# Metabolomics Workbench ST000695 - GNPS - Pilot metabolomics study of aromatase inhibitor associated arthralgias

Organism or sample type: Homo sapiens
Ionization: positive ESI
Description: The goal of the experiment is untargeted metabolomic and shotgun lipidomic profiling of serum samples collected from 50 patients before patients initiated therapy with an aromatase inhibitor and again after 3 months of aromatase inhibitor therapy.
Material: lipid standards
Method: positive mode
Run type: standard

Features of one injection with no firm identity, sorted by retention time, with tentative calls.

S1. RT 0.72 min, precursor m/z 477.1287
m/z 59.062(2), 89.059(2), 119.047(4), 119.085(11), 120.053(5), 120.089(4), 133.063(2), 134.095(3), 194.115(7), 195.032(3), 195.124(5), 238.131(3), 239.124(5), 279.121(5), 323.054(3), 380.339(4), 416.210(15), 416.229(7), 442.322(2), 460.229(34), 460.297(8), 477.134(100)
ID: By mass alone: 119.085 C9H11+, 89.059 C4H9O2+.

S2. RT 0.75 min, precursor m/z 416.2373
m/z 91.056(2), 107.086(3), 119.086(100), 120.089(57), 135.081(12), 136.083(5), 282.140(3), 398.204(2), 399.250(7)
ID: By mass alone: 119.086 C9H11+. Tentative formulas, best first: C19H34N3O7+ 0.10.

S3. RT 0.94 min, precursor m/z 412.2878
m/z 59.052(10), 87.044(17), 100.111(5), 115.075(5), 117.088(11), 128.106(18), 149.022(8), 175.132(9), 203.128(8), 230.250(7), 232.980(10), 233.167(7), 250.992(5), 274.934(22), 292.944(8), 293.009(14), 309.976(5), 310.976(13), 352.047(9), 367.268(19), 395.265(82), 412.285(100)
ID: Mass differences fit CH3NO to 367.268. By mass alone: 100.111 C6H14N+, 87.044 C4H7O2+. Tentative formulas, best first: C19H42NO8+ 0.32.
